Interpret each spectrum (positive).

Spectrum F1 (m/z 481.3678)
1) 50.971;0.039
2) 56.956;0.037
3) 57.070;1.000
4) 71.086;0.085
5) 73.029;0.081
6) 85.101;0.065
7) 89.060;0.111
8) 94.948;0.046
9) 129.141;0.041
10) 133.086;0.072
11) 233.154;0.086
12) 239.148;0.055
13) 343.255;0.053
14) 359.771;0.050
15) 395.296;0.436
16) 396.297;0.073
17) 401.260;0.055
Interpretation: The ion is C32H49O3+. A better scan would help confirm this. Observed at 6.0 min.
Assigned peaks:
57.070: C4H9+
71.086: C5H11+
73.029: C3H5O2+
85.101: C6H13+
233.154: C15H21O2+
395.296: C27H39O2+ (C5H10O lost)

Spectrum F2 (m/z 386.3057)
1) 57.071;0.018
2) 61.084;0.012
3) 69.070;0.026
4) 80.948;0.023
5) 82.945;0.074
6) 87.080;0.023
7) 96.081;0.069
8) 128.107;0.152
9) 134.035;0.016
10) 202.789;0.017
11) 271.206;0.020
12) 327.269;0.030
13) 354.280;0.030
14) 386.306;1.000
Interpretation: Tentative composition C25H40NO2+. Observed at 5.9 min.
Assigned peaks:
57.071: C4H9+
69.070: C5H9+
87.080: C5H11O+
96.081: C6H10N+
128.107: C7H14NO+
134.035: C8H6O2+•
271.206: C19H27O+ (C6H13NO lost)
327.269: C23H35O+ (C2H5NO lost)
354.280: C24H36NO+ (CH4O lost)
386.306: C25H40NO2+ precursor

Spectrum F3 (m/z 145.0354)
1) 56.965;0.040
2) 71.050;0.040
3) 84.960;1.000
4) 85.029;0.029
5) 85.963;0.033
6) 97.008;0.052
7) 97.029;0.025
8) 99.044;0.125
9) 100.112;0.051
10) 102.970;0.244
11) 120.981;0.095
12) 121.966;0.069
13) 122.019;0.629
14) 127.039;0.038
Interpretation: Low-mass fragments fit 99.044 C5H7O2+. Observed at 9.3 min.

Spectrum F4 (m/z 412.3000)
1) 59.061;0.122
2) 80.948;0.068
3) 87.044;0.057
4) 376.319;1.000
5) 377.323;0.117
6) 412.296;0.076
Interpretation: Low-mass fragments fit 87.044 C4H7O2+, 59.061 C2H7N2+. Observed at 5.3 min.

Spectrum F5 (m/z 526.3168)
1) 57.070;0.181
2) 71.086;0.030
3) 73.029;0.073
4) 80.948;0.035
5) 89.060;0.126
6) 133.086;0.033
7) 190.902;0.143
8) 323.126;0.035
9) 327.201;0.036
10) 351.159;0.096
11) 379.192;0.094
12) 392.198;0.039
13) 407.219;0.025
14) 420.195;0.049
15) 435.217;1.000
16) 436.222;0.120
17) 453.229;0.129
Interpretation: Low-mass fragments fit 89.060 C4H9O2+, 73.029 C3H5O2+, 57.070 C4H9+. Observed at 5.8 min.

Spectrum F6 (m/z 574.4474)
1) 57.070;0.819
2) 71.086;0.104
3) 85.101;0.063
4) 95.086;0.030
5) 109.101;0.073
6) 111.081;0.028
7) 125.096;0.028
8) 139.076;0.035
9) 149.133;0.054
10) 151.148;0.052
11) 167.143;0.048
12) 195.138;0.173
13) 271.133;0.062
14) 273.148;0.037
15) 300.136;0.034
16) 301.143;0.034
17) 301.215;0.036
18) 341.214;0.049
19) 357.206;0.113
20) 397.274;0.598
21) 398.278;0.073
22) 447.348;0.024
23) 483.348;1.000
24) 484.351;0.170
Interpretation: Low-mass fragments fit 151.148 C11H19+, 149.133 C11H17+, 109.101 C8H13+, 85.101 C6H13+, 71.086 C5H11+, 57.070 C4H9+. Observed at 6.1 min.

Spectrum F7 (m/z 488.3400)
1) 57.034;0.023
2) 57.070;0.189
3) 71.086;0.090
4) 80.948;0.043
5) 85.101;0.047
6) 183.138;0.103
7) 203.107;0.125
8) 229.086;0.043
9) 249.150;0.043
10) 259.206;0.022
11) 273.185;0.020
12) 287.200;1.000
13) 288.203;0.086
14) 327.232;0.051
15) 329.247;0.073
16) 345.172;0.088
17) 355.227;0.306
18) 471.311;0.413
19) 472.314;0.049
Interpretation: Low-mass fragments fit 71.086 C5H11+, 57.070 C4H9+. Observed at 5.7 min.

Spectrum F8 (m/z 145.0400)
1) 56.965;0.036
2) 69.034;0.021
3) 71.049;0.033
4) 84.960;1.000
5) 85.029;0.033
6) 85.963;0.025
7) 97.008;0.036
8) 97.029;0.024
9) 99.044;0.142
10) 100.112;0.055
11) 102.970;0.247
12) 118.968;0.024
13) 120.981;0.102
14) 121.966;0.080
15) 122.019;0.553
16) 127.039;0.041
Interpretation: No annotation. Observed at 9.1 min.

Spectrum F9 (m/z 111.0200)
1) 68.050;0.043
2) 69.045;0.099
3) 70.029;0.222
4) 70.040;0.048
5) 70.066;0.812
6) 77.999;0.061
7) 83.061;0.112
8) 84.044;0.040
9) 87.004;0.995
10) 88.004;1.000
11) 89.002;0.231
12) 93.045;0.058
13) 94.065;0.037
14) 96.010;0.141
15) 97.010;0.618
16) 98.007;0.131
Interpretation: No confident match or formula. Observed at 6.0 min.

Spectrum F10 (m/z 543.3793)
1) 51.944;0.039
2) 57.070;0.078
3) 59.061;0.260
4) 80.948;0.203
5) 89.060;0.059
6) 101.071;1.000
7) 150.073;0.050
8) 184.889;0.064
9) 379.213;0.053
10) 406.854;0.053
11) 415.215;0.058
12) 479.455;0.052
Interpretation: Tentative composition C28H57NaO6P+. Another ion of the same compound would help confirm this. Some main peaks are unassigned, so the spectrum may be mixed. Observed at 5.6 min.

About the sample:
Source given for the study: environmental samples
MS platform: Q Exactive
Preparation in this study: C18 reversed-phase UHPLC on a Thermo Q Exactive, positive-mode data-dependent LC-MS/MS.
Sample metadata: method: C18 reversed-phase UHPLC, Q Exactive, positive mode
Data set: EMP 500 Metabolomics
Accession: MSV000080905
